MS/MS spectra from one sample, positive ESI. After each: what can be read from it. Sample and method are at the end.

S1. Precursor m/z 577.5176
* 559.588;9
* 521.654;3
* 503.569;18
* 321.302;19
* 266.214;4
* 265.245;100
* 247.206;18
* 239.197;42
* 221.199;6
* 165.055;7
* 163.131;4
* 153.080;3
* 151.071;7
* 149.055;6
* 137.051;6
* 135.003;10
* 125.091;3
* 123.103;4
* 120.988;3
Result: The ion is C37H69O4+. A better scan would help confirm this. RT 56.1 min.

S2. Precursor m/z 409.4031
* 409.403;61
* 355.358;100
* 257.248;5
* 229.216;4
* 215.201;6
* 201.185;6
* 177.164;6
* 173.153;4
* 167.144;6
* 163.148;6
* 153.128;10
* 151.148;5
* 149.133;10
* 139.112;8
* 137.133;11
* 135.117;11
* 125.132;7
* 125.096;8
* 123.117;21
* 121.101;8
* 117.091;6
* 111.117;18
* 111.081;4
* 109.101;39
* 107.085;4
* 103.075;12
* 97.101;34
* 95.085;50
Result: Candidate ion formulas, none certain: C27H53O2+, score 0.87. Top candidate: [M+H]+ of C27H52O2. Under C27H53O2+: assigned ions: 355.358 C23H47O2+, 257.248 C16H33O2+, 229.216 C14H29O2+, 215.201 C13H27O2+, 201.185 C12H25O2+, 177.164 C13H21+, 173.153 C10H21O2+, 167.144 C11H19O+, 163.148 C12H19+, 153.128 C10H17O+, 151.148 C11H19+, 149.133 C11H17+, 139.112 C9H15O+, 137.133 C10H17+, 135.117 C10H15+, 125.132 C9H17+, 125.096 C8H13O+, 123.117 C9H15+, 121.101 C9H13+, 117.091 C6H13O2+, 111.117 C8H15+, 111.081 C7H11O+, 109.101 C8H13+, 107.085 C8H11+, 103.075 C5H11O2+, 97.101 C7H13+, 95.085 C7H11+. RT 56.4 min.

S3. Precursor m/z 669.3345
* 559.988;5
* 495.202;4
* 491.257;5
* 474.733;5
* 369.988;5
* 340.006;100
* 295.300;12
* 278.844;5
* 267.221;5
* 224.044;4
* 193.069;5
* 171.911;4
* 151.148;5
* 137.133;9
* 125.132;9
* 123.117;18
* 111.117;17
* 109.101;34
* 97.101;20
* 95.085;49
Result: Small ions: 151.148 C11H19+, 137.133 C10H17+, 125.132 C9H17+, 123.117 C9H15+, 111.117 C8H15+, 109.101 C8H13+, 97.101 C7H13+, 95.085 C7H11+. RT 56.4 min.

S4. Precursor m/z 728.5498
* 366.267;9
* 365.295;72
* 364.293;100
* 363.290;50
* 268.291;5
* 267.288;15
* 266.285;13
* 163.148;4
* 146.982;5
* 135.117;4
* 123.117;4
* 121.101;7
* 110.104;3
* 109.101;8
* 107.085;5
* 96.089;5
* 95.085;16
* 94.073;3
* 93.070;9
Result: Small ions: 121.101 C9H13+, 109.101 C8H13+, 107.085 C8H11+, 95.085 C7H11+, 93.070 C7H9+. RT 56.7 min.

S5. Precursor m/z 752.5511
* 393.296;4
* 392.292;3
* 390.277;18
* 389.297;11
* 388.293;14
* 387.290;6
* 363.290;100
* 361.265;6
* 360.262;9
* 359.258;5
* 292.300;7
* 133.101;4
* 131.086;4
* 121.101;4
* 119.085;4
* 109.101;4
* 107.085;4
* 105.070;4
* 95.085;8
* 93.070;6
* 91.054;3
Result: Small ions: 95.085 C7H11+, 93.070 C7H9+. RT 56.8 min.

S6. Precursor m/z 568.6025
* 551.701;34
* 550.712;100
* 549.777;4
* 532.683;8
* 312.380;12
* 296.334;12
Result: Likely inorganic or metal-containing ion. Confidence 0.80. RT 57.0 min.

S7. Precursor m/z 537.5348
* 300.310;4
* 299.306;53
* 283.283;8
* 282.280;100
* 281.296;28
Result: [M+H]+ of C34H68N2O2; a weak lead is N-[2-(hexadecanoylamino)ethyl]hexadecanamide, CCCCCCCCCCCCCCCC(=O)NCCNC(=O)CCCCCCCCCCCCCCC or something close to it. Class: Fatty Acyls. Confidence 0.68. RT 57.3 min.
Possible structures for C34H68N2O2 [M+H]+ (probability): N-[2-(hexadecanoylamino)ethyl]hexadecanamide, CCCCCCCCCCCCCCCC(=O)NCCNC(=O)CCCCCCCCCCCCCCC 0.68; other 0.32
Assigned peaks: 281.296: C18H37N2+; 282.280: C18H36NO+; 299.306: C18H39N2O+

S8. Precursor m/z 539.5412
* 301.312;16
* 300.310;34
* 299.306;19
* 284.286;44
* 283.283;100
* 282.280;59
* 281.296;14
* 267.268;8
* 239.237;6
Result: Tentative composition C34H69N2O2+. The selected precursor is its M+2 isotope peak. RT 57.4 min.

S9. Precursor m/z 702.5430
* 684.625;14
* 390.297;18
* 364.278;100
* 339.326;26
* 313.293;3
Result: C39H77NO7P+; most likely C39H76NO7P as [M+H]+. No structure assigned. Class: Glycerophospholipids. A better scan would help confirm this. Confidence 0.92. RT 57.6 min.
Assigned peaks: 339.326: C22H43O2+

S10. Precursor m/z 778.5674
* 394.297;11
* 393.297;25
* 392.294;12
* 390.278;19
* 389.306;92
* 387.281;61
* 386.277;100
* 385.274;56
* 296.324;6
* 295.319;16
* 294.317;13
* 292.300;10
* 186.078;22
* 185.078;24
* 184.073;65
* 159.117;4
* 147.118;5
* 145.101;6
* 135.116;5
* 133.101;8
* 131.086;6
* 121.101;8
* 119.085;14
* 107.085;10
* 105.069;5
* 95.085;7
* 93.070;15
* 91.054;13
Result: Small ions: 145.101 C11H13+, 133.101 C10H13+, 131.086 C10H11+, 121.101 C9H13+, 119.085 C9H11+, 107.085 C8H11+, 105.069 C8H9+, 95.085 C7H11+, 93.070 C7H9+, 91.054 C7H7+. RT 57.7 min.

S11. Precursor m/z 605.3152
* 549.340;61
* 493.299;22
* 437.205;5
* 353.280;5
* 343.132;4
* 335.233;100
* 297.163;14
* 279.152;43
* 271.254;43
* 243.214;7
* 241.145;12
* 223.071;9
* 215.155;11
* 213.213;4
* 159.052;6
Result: The ion is C33H51O6P2+. A better scan would help confirm this. RT 57.7 min.

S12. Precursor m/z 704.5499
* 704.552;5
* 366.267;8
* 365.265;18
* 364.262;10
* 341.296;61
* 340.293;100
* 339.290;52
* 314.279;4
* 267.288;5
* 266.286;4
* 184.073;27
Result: The ion is C39H77NO7P+. Class: Glycerophospholipids. The selected precursor is its M+2 isotope peak. Confidence 0.91. RT 57.7 min.

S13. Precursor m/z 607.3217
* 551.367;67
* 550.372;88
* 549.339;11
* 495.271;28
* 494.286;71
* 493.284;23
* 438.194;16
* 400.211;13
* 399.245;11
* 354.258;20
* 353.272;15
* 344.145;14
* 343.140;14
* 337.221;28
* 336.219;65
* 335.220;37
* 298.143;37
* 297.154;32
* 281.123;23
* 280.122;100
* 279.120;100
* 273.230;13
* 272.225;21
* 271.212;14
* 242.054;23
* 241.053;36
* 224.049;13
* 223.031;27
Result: Tentative composition C33H51O6P2+. The selected precursor is its M+2 isotope peak. RT 57.8 min.

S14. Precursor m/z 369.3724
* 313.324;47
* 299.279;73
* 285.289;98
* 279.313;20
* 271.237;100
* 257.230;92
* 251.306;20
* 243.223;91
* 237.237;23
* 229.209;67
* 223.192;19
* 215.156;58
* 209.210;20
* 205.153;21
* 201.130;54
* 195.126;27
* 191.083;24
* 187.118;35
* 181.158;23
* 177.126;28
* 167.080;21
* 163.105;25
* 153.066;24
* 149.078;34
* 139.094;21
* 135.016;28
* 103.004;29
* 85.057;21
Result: Tentative composition C24H49O2+. Much of the strong signal is not assigned to this ion. RT 58.0 min.

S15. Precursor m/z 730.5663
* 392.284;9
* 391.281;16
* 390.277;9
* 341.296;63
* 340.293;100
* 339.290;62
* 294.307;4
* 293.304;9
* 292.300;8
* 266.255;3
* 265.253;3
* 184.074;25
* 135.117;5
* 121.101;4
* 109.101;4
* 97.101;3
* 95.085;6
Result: Tentative composition C37H80NO12+. The call may need more than this one scan. Much of the strong signal is not assigned to this ion. RT 58.1 min.

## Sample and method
Organism: Homo sapiens
Instrument: LTQ Orbitrap Velos
Sample metadata: time: 18 hours; method: lipidomics, positive mode; treatment: icMERS-CoV infection; material: Calu-3 2B4 cells
Project: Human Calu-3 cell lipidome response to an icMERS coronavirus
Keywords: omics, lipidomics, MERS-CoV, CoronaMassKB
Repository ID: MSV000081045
